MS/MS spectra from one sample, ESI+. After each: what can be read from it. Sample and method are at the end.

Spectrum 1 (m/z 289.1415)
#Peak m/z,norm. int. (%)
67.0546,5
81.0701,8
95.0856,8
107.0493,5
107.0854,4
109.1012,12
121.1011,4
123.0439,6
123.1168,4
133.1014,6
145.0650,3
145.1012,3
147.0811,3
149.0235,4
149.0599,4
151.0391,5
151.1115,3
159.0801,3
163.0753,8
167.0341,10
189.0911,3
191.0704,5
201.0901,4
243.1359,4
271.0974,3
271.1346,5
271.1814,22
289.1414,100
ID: Ion formula C15H22NaO4+; adduct and structure open. Another ion of the same compound would help confirm this. Estimated probability 0.91. Elutes at 218 s.
Assigned peaks: 67.0546 C5H7+; 81.0701 C6H9+; 95.0856 C7H11+; 107.0493 C7H7O+; 107.0854 C8H11+; 109.1012 C8H13+; 121.1011 C9H13+; 123.0439 C7H7O2+; 123.1168 C9H15+; 133.1014 C10H13+; 145.0650 C10H9O+; 145.1012 C11H13+; 147.0811 C10H11O+; 149.0235 C8H5O3+; 149.0599 C9H9O2+; 151.0391 C8H7O3+; 151.1115 C10H15O+; 159.0801 C11H11O+; 163.0753 C10H11O2+; 167.0341 C8H7O4+; 189.0911 C12H13O2+; 191.0704 C11H11O3+; 201.0901 C13H13O2+; 243.1359 C14H20NaO2+; 289.1414 C15H22NaO4+ (precursor)

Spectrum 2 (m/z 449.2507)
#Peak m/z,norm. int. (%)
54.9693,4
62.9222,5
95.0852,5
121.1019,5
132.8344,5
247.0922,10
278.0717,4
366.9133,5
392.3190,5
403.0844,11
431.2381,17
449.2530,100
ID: Ion formula probably C23H38NaO7+. Another ion of the same compound would help confirm this. Elutes at 218 s.

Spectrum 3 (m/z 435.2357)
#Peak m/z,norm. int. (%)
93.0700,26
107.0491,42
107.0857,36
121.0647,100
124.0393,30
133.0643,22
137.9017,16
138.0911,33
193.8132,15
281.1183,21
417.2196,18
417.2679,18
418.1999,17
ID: Small ions: 138.0911 C8H12NO+, 124.0393 C6H6NO2+, 121.0647 C8H9O+, 107.0857 C8H11+, 107.0491 C7H7O+, 93.0700 C7H9+. Elutes at 221 s.

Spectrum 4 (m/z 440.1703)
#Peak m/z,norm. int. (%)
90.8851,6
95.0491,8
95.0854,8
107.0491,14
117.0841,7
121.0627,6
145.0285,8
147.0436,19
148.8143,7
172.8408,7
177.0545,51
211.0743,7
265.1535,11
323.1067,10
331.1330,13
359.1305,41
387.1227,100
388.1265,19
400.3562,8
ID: Small ions: 107.0491 C7H7O+, 95.0854 C7H11+, 95.0491 C6H7O+. Elutes at 229 s.

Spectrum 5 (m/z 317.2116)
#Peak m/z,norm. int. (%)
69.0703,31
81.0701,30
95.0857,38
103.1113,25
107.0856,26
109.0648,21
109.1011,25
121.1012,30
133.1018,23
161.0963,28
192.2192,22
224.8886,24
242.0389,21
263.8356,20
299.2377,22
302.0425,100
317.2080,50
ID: Small ions: 121.1012 C9H13+, 109.1011 C8H13+, 109.0648 C7H9O+, 107.0856 C8H11+, 103.1113 C6H15O+, 95.0857 C7H11+, 81.0701 C6H9+, 69.0703 C5H9+. Elutes at 232 s.

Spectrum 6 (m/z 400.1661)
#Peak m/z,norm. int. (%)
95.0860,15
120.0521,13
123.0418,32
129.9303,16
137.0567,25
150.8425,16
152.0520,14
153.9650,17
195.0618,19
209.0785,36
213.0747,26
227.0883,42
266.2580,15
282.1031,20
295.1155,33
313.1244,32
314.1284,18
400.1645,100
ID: Ion formula probably C17H28NaO9+. The selected precursor is its M+1 isotope peak. Estimated probability 0.63. Elutes at 245 s.

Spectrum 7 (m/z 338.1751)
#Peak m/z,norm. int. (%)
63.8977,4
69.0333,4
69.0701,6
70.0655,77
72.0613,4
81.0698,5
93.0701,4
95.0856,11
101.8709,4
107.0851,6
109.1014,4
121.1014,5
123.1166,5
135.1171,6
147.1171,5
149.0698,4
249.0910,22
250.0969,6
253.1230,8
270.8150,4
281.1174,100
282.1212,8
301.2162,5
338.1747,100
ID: Ion formula probably C21H24NO3+. Estimated probability 0.78. Elutes at 259 s.
Assigned peaks: 69.0701 C5H9+; 70.0655 C4H8N+; 81.0698 C6H9+; 93.0701 C7H9+; 95.0856 C7H11+; 107.0851 C8H11+; 109.1014 C8H13+; 121.1014 C9H13+; 123.1166 C9H15+; 135.1171 C10H15+; 147.1171 C11H15+; 249.0910 C17H13O2+; 253.1230 C17H17O2+; 281.1174 C18H17O3+; 338.1747 C21H24NO3+ (precursor)

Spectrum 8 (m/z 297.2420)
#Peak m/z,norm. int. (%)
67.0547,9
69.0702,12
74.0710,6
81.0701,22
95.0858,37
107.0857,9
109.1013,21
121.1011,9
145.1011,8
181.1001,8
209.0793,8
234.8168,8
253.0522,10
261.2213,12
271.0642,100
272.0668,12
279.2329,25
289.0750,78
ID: C18H33O3+; most likely C18H32O3 as [M+H]+. No structure assigned. Elutes at 262 s.

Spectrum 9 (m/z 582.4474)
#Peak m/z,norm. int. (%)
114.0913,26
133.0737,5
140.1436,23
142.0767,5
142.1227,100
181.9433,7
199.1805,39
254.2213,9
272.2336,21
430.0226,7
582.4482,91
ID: Ion formula probably C32H60N3O6+. Estimated probability 0.53. Elutes at 264 s.
Possible structures for C32H59N3O6 [M+H]+ (probability): COC1(C)CC(C)CN(C)C(C2CC(N(C)C)C2)COC(=O)C(C)(C)C(=O)C(C)C1OC1CC(N(C)C)CC(C)O1 (0.27); COC1(C)CC(C)CN(C)C(C2CCCN(C)C2)COC(=O)C(C)(C)C(=O)C(C)C1OC1CC(N(C)C)CC(C)O1 (0.08); COC1(C)CC(C)CN(C)C(C2CCN(C)CC2)COC(=O)C(C)(C)C(=O)C(C)C1OC1CC(N(C)C)CC(C)O1 (0.05); other (0.60)
Assigned peaks: 114.0913 C6H12NO+; 140.1436 C9H18N+; 142.1227 C8H16NO+; 199.1805 C11H23N2O+; 272.2336 C14H30N3O2+; 582.4482 C32H60N3O6+ (precursor)

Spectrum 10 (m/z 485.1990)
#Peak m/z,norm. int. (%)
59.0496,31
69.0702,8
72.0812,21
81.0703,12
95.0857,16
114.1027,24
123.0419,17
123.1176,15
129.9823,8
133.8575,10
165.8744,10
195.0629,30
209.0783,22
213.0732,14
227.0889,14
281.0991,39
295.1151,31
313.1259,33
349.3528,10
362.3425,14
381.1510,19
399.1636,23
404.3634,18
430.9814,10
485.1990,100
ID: Ion formula probably C21H34NaO11+. Estimated probability 0.70. Elutes at 273 s.
Assigned peaks: 59.0496 C3H7O+; 69.0702 C5H9+; 81.0703 C6H9+; 95.0857 C7H11+; 123.0419 C5H8NaO2+; 123.1176 C9H15+; 195.0629 C8H12NaO4+; 209.0783 C9H14NaO4+; 213.0732 C8H14NaO5+; 227.0889 C9H16NaO5+; 281.0991 C12H18NaO6+; 295.1151 C13H20NaO6+; 313.1259 C13H22NaO7+; 381.1510 C17H26NaO8+; 399.1636 C17H28NaO9+; 485.1990 C21H34NaO11+ (precursor)

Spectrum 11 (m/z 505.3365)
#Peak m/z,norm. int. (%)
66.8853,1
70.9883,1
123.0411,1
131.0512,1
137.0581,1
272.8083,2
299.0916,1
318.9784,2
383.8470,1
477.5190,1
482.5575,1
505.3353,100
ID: Ion formula probably C29H46NO6+. The selected precursor is its M+1 isotope peak. Elutes at 273 s.

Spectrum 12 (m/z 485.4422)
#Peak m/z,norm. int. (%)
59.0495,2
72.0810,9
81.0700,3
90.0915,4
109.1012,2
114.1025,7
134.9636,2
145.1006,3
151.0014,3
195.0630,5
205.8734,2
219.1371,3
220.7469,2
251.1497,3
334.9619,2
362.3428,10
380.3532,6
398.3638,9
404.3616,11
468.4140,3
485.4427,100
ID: Small ions: 114.1025 C5H12N3+, 109.1012 C8H13+, 90.0915 C4H12NO+, 81.0700 C6H9+, 72.0810 C4H10N+, 59.0495 C3H7O+. Elutes at 274 s.

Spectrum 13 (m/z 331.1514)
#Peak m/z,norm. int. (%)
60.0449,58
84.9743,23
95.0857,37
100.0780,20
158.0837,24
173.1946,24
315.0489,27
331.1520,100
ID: Ion formula C17H24NaO5+; adduct and structure open. Another ion of the same compound would help confirm this. Elutes at 282 s.

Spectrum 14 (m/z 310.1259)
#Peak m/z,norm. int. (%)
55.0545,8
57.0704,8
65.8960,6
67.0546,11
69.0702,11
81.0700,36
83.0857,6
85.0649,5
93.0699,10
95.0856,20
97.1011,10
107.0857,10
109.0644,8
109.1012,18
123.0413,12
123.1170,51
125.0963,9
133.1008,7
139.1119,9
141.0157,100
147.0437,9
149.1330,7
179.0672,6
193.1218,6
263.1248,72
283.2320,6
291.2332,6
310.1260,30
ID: Small ions: 139.1119 C9H15O+, 133.1008 C10H13+, 125.0963 C8H13O+, 123.1170 C9H15+, 109.1012 C8H13+, 109.0644 C7H9O+, 107.0857 C8H11+, 97.1011 C7H13+, 95.0856 C7H11+, 93.0699 C7H9+, 85.0649 C5H9O+, 83.0857 C6H11+, 81.0700 C6H9+, 69.0702 C5H9+, 67.0546 C5H7+, 55.0545 C4H7+. Tentative formulas, best first: C13H21NNaO6+ 0.11. Elutes at 284 s.

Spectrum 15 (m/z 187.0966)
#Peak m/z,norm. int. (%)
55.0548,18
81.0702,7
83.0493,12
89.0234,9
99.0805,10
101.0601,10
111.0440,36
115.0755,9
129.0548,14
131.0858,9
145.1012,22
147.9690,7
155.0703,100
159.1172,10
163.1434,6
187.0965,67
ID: C9H15O4+; most likely C9H14O4 as [M+H]+. No structure assigned. Estimated probability 0.71. Elutes at 313 s.
Assigned peaks: 55.0548 C4H7+; 81.0702 C6H9+; 83.0493 C5H7O+; 89.0234 C3H5O3+; 99.0805 C6H11O+; 101.0601 C5H9O2+; 111.0440 C6H7O2+; 115.0755 C6H11O2+; 129.0548 C6H9O3+; 155.0703 C8H11O3+; 187.0965 C9H15O4+ (precursor)

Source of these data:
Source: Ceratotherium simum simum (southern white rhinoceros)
Mass spectrometer: Q Exactive
Preparation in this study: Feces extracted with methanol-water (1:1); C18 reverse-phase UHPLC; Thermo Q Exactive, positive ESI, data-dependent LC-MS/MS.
This injection: sex: male; method: C18 reverse phase, positive ESI, Q Exactive; material: feces; extract: methanol-water (1:1); health: healthy
Title: SD Zoo - Rhino fecal samples 2019
